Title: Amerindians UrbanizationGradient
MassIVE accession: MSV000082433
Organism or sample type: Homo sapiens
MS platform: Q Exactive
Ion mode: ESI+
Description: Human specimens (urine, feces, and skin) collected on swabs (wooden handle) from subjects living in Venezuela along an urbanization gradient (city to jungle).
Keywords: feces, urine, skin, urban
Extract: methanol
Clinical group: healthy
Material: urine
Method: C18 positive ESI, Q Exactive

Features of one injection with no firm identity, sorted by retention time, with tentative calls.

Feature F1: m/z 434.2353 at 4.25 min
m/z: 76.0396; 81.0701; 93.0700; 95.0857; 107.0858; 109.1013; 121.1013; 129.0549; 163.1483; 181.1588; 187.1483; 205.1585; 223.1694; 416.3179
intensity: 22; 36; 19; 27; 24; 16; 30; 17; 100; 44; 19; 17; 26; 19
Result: Best ion formula, uncertain: C20H36NO9+.
Peak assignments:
  81.0701 C6H9+
  93.0700 C7H9+
  95.0857 C7H11+
  107.0858 C8H11+
  109.1013 C8H13+
  121.1013 C9H13+
  129.0549 C6H9O3+
  163.1483 C12H19+
  181.1588 C12H21O+
  187.1483 C14H19+
  205.1585 C14H21O+
  223.1694 C14H23O2+

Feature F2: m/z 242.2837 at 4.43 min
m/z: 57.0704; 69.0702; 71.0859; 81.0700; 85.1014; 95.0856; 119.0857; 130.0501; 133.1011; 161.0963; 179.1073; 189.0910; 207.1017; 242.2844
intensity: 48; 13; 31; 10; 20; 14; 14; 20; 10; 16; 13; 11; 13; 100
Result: Best ion formula, uncertain: C16H36N+.

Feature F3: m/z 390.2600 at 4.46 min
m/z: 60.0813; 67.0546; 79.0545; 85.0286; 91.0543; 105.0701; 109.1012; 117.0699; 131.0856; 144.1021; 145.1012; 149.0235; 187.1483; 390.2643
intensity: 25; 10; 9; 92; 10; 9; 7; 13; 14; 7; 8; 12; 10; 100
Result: Best ion formula, uncertain: C21H37NNaO4+. This ion alone may not settle the call.
Peak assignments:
  60.0813 C3H10N+
  67.0546 C5H7+
  79.0545 C6H7+
  85.0286 C4H5O2+
  91.0543 C7H7+
  105.0701 C8H9+
  109.1012 C8H13+
  117.0699 C9H9+
  131.0856 C10H11+
  144.1021 C7H14NO2+
  145.1012 C11H13+
  149.0235 C8H5O3+
  187.1483 C14H19+
  390.2643 precursor

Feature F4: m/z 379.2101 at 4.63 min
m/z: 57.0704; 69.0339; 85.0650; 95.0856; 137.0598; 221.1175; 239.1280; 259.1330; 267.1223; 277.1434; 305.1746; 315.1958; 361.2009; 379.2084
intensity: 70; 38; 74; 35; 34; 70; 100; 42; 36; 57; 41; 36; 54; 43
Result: Likely formula C21H30O6 ([M+H]+, ion C21H31O6+).
Possible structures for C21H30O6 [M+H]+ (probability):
  CCC(C)C(=O)C1=C(O)C(O)(CC=C(C)C)C(O)(C(=O)CC=C(C)C)C1=O 0.09
  Isohumulinone A, CC(C)=C1CC2(O)C(CC3(O)C(O)=C(C(=O)CC(C)C)C(=O)C32O)C1(C)C 0.05
  CC(C)=CCC1C(=O)C(C(=O)CC(C)C)C(=O)C1(O)C(=O)C=CC(C)(C)O 0.03
  other 0.83
Peak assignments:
  57.0704 C4H9+
  69.0339 C4H5O+
  85.0650 C5H9O+
  95.0856 C7H11+
  137.0598 C8H9O2+
  221.1175 C13H17O3+
  239.1280 C13H19O4+
  259.1330 C16H19O3+
  267.1223 C14H19O5+
  277.1434 C16H21O4+
  305.1746 C18H25O4+
  315.1958 C20H27O3+
  361.2009 C21H29O5+
  379.2084 precursor

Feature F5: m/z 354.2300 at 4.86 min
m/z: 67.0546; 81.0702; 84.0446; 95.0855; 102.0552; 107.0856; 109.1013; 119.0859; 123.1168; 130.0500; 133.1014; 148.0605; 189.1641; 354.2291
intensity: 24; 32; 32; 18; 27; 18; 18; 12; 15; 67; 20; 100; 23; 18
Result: Likely formula C19H31NO5 ([M+H]+, ion C19H32NO5+). Likely class: Carboxylic acids and derivatives.
Peak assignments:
  67.0546 C5H7+
  81.0702 C6H9+
  84.0446 C4H6NO+
  95.0855 C7H11+
  102.0552 C4H8NO2+
  107.0856 C8H11+
  109.1013 C8H13+
  119.0859 C9H11+
  123.1168 C9H15+
  130.0500 C5H8NO3+
  133.1014 C10H13+
  148.0605 C5H10NO4+
  189.1641 C14H21+
  354.2291 precursor

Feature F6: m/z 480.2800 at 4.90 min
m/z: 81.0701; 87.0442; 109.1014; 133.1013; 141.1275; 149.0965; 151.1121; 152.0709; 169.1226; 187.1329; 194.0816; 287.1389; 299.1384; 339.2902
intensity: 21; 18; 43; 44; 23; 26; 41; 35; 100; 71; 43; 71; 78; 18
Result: The ion is C22H42NO10+. This scan alone may not settle the call.
Peak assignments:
  81.0701 C6H9+
  87.0442 C4H7O2+
  109.1014 C8H13+
  133.1013 C10H13+
  141.1275 C9H17O+
  149.0965 C10H13O+
  151.1121 C10H15O+
  152.0709 C8H10NO2+
  169.1226 C10H17O2+
  187.1329 C10H19O3+
  194.0816 C10H12NO3+
  339.2902 C21H39O3+

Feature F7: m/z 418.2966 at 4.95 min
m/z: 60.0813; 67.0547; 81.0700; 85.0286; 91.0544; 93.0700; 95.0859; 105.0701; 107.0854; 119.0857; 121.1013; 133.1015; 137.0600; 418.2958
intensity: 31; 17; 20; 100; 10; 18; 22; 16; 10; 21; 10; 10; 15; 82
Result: A weak lead: CAR 18:5, C25H39NO4, [M+H]+.
Peak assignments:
  60.0813 C3H10N+
  67.0547 C5H7+
  81.0700 C6H9+
  85.0286 C4H5O2+
  91.0544 C7H7+
  93.0700 C7H9+
  95.0859 C7H11+
  105.0701 C8H9+
  107.0854 C8H11+
  119.0857 C9H11+
  121.1013 C9H13+
  133.1015 C10H13+
  137.0600 C8H9O2+
  418.2958 precursor

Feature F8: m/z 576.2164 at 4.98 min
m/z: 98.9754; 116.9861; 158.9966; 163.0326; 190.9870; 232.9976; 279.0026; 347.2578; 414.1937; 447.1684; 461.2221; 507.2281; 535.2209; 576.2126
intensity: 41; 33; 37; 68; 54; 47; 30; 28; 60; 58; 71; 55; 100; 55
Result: No confident formula. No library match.

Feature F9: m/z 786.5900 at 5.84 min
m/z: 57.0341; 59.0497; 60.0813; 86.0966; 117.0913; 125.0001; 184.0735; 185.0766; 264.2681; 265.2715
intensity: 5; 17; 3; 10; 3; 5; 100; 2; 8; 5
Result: Small ions: 86.0966 C5H12N+, 59.0497 C3H7O+, 57.0341 C3H5O+. No confident formula. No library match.

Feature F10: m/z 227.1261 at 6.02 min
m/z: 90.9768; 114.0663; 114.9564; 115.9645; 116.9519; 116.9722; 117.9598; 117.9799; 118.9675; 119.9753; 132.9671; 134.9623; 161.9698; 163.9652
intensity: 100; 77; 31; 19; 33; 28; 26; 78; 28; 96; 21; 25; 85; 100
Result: Reads as inorganic or metal-containing ion.

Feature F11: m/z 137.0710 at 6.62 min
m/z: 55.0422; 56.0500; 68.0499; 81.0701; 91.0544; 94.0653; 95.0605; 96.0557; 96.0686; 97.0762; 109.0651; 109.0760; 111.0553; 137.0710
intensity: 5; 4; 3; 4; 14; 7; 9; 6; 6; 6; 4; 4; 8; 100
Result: The ion is C7H9N2O+.
Peak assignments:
  56.0500 C3H6N+
  68.0499 C4H6N+
  81.0701 C6H9+
  94.0653 C6H8N+
  95.0605 C5H7N2+
  109.0760 C6H9N2+
  111.0553 C5H7N2O+
  137.0710 precursor

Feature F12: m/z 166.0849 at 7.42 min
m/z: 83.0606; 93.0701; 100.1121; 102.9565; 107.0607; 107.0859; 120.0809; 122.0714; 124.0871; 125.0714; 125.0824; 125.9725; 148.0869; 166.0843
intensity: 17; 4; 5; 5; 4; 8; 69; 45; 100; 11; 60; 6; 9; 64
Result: Small ions: 125.0714 C6H9N2O+, 120.0809 C8H10N+, 107.0859 C8H11+. Often a marker: 120.0809 (phenylalanine immonium); isomers are possible. No confident formula. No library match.

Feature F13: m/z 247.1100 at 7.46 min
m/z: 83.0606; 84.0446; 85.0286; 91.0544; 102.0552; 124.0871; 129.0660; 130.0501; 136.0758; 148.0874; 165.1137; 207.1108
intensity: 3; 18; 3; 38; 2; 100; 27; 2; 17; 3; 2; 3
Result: Small ions: 129.0660 C5H9N2O2+, 91.0544 C7H7+, 84.0446 C4H6NO+. Often a marker: 91.0544 (benzyl or tropylium), 84.0446 (glutamate or glutamine fragment); isomers are possible. No confident formula. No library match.

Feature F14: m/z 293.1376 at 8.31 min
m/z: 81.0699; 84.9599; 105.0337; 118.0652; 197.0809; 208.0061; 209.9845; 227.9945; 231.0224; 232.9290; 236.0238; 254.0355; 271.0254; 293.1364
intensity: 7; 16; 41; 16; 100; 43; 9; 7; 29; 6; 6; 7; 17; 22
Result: Small ions: 118.0652 C8H8N+, 81.0699 C6H9+. No confident formula. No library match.

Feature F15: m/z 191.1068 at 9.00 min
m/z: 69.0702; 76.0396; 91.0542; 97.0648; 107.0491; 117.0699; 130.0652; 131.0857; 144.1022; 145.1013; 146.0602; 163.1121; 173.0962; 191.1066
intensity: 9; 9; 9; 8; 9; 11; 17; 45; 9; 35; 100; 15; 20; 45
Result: The ion is C12H15O2+.
Possible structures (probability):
  Ligustilide, CCCC=C1OC(=O)C2=C1CCC=C2 as [M+H]+ 0.16
  2-[4-oxo-5-[(Z)-pent-2-enyl]cyclopent-2-en-1-yl]acetic acid, CCC=CCC1C(=O)C=CC1CC(=O)O as [M+H-H2O]+ 0.04
  other 0.80
Peak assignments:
  69.0702 C5H9+
  91.0542 C7H7+
  97.0648 C6H9O+
  107.0491 C7H7O+
  117.0699 C9H9+
  131.0857 C10H11+
  145.1013 C11H13+
  163.1121 C11H15O+
  173.0962 C12H13O+
  191.1066 precursor
